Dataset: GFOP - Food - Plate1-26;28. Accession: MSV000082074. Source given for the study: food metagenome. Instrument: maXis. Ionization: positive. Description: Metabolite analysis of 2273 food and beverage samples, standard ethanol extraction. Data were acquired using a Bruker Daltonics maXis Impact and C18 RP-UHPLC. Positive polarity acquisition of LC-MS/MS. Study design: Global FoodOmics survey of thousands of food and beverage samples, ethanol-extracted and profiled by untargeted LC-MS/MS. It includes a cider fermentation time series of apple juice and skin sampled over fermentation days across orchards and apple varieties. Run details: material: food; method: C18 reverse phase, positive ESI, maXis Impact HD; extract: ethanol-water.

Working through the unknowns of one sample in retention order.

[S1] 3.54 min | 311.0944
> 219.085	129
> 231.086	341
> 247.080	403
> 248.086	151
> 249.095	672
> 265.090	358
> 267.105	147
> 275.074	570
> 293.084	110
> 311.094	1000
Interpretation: Losses from the precursor: 2 H2O to 275.074, CO2 to 267.105, CH2O2 to 265.090, CH2O2 + H2O to 247.080.

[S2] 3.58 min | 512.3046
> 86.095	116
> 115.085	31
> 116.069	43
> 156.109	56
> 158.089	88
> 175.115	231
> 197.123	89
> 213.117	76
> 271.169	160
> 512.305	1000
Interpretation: By mass alone: 115.085 C5H11N2O+, 86.095 C5H12N+. Possible markers: 86.095 (leucine or isoleucine immonium).

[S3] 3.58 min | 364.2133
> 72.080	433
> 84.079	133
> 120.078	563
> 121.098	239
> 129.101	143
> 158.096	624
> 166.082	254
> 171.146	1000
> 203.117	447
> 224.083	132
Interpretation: By mass alone: 84.079 C5H10N+, 72.080 C4H10N+.

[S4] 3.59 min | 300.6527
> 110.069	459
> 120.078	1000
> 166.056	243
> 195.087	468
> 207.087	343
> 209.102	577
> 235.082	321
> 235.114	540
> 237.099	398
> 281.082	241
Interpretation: No confident match or formula.

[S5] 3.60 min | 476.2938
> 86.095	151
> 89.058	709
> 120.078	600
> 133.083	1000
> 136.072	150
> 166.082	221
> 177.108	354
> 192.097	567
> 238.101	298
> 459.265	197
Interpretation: Losses from the precursor: NH3 to 459.265. By mass alone: 89.058 C4H9O2+, 86.095 C5H12N+. Possible markers: 89.058 (polyethylene glycol unit), 86.095 (leucine or isoleucine immonium).

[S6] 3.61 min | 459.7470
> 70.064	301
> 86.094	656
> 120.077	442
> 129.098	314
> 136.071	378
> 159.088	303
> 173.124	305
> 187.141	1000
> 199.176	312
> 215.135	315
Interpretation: By mass alone: 70.064 C4H8N+. Possible markers: 70.064 (proline immonium).

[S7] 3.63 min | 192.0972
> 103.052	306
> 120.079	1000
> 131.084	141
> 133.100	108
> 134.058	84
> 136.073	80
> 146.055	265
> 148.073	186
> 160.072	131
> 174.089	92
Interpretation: Losses from the precursor: CH4O to 160.072, C2H6O to 146.055.

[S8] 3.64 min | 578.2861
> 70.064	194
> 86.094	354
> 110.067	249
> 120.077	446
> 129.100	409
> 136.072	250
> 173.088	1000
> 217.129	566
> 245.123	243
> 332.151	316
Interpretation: Ion formula probably C27H40N5O9+. This scan alone may not settle the call.
Peaks:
- 332.151 C18H22NO5+
- 245.123 C9H17N4O4+
- 217.129 C8H17N4O3+
- 136.072 C3H10N3O3+
- 120.077 C3H10N3O2+
- 70.064 C4H8N+
